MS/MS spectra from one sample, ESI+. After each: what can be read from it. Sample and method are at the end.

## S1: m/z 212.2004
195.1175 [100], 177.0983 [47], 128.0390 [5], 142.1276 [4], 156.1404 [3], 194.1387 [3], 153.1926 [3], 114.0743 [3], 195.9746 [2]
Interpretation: Ion formula C13H26NO+; adduct and structure open. A better scan would help confirm this. Some main peaks are unassigned, so the spectrum may be mixed. Retention 1302 s.

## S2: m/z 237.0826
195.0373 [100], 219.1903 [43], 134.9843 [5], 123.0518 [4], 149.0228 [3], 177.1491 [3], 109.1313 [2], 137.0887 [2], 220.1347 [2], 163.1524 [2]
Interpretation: Reads as calcium adduct ion (CaC8H21O3S+). A better scan would help confirm this. Estimated probability 0.91. Retention 1317 s.

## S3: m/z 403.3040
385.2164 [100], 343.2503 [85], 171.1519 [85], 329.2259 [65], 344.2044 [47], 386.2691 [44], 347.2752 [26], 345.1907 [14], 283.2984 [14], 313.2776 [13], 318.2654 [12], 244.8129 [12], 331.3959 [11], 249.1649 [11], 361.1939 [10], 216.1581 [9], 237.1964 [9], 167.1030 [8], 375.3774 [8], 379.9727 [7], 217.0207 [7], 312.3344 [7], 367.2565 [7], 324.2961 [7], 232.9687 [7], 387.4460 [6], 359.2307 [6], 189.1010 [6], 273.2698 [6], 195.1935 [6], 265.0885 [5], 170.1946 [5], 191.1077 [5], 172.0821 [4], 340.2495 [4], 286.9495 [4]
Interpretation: Best ion formula, uncertain: C22H43O6+. A better scan would help confirm this. Retention 1329 s.

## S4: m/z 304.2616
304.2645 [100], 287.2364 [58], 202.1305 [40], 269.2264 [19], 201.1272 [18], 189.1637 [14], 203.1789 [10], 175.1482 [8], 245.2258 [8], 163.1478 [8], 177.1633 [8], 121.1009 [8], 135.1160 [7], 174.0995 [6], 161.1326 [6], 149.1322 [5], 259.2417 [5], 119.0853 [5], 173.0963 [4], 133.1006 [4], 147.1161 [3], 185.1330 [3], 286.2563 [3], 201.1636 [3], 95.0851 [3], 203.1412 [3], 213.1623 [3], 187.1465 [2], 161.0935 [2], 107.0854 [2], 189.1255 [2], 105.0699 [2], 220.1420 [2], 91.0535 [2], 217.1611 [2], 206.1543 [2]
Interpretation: Mass differences fit NH3 to 287.2364. By mass alone: 163.1478 C12H19+, 161.1326 C12H17+, 149.1322 C11H17+, 135.1160 C10H15+, 121.1009 C9H13+. Retention 1362 s.

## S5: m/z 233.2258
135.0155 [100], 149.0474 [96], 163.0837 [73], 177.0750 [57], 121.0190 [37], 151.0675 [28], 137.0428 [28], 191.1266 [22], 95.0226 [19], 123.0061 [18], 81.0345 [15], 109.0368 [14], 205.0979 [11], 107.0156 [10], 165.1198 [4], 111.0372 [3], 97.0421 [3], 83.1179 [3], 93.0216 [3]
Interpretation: Ion formula C17H29+; adduct and structure open. A better scan would help confirm this. Some main peaks are unassigned, so the spectrum may be mixed. Retention 1336 s.

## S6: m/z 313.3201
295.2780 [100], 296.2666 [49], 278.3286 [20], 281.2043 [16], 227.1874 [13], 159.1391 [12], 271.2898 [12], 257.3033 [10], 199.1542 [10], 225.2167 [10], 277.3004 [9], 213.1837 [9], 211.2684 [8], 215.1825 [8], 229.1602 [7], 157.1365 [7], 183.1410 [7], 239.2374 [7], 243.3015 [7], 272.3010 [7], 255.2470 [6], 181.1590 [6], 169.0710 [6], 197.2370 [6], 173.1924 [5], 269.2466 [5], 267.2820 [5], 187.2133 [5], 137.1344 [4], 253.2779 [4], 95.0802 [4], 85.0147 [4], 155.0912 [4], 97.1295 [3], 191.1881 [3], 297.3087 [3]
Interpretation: Ion formula C19H41N2O+; adduct and structure open. A better scan would help confirm this. Some main peaks are unassigned, so the spectrum may be mixed. Retention 1340 s.

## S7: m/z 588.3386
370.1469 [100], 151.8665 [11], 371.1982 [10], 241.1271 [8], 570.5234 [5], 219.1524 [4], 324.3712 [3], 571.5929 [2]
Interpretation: Best ion formula, uncertain: C33H47N3NaO5+. A better scan would help confirm this. Retention 1361 s.

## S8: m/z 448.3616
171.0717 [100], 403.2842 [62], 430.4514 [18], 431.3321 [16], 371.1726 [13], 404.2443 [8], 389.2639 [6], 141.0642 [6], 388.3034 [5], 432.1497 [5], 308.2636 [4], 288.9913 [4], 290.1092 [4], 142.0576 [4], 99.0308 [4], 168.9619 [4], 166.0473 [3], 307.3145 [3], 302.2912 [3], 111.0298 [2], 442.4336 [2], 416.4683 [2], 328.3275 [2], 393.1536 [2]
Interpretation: Best ion formula, uncertain: C24H50NO6+. A better scan would help confirm this. Some main peaks are unassigned, so the spectrum may be mixed. Retention 1318 s.

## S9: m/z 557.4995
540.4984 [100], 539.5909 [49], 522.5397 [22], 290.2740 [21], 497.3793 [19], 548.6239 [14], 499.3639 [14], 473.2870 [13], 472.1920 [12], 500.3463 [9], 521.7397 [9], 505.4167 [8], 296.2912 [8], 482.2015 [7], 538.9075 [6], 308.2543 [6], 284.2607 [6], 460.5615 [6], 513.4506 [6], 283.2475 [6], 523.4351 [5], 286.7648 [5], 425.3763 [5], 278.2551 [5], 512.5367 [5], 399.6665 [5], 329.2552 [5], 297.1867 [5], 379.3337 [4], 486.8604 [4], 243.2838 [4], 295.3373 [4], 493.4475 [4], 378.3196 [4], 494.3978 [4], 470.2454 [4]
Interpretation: Best ion formula, uncertain: C34H66N2NaO2+. This ion alone may not settle the call. Retention 1355 s.

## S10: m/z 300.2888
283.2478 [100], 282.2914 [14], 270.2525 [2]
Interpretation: Ion formula C18H38NO2+; adduct and structure open. Retention 1362 s.

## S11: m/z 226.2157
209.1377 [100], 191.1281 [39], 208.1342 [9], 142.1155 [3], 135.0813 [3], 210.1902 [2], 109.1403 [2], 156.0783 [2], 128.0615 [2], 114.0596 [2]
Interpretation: Ion formula C14H28NO+; adduct and structure open. A better scan would help confirm this. Some main peaks are unassigned, so the spectrum may be mixed. Retention 1320 s.

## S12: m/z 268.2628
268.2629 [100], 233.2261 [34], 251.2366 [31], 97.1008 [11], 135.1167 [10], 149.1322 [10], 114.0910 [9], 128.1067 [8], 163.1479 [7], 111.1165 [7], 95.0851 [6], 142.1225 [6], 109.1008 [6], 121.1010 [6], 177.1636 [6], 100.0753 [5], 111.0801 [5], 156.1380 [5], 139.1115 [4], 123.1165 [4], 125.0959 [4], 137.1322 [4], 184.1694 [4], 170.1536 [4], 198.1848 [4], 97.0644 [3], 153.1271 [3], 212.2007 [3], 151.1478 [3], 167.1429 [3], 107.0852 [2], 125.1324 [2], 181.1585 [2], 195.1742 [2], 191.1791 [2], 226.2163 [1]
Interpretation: Tentatively the lipid FA 17:1 amide (C17H33NO, [M+H]+). Estimated probability 0.57. Retention 1323 s.

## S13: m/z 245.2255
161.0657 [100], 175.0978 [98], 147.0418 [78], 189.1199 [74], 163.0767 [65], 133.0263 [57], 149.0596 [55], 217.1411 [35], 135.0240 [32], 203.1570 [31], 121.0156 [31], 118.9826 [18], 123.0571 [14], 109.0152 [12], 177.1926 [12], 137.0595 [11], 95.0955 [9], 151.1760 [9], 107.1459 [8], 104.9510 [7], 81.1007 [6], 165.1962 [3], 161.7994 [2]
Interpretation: Ion formula C18H29+; adduct and structure open. A better scan would help confirm this. Some main peaks are unassigned, so the spectrum may be mixed. Retention 1353 s.

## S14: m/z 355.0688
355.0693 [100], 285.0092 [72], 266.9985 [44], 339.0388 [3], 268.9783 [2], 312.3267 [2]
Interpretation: Reads as siloxane background ion. Estimated probability 0.95. Retention 1308 s.

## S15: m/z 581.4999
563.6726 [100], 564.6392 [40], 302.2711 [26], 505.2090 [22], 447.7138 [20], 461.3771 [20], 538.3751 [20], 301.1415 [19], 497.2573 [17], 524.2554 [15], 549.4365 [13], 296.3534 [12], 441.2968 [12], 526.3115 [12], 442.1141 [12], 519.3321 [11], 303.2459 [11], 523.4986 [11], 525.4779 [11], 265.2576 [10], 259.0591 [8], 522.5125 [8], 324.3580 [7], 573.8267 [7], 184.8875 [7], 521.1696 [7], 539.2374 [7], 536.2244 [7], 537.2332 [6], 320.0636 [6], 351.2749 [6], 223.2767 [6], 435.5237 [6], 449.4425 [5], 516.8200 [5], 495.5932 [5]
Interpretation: Best ion formula, uncertain: C36H66N2NaO2+. This ion alone may not settle the call. Retention 1347 s.

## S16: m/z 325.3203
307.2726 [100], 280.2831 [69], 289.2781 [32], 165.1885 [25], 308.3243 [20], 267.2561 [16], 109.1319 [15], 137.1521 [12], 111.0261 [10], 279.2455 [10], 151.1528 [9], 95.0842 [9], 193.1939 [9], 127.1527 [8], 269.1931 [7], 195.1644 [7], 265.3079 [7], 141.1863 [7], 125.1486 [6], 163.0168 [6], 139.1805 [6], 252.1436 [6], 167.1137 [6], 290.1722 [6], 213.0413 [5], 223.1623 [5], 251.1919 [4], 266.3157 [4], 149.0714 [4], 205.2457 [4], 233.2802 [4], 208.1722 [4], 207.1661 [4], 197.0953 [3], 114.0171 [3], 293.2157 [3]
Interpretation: Best ion formula, uncertain: C20H41N2O+. A better scan would help confirm this. Some main peaks are unassigned, so the spectrum may be mixed. Retention 1353 s.

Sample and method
Organism or sample type: Homo sapiens
MS platform: LTQ Orbitrap Velos
Treatment: MERS-CoV delta16 mutant infection
Time: 3 hours
Material: Calu-3 2B4 cells
Method: lipidomics, positive mode
Study: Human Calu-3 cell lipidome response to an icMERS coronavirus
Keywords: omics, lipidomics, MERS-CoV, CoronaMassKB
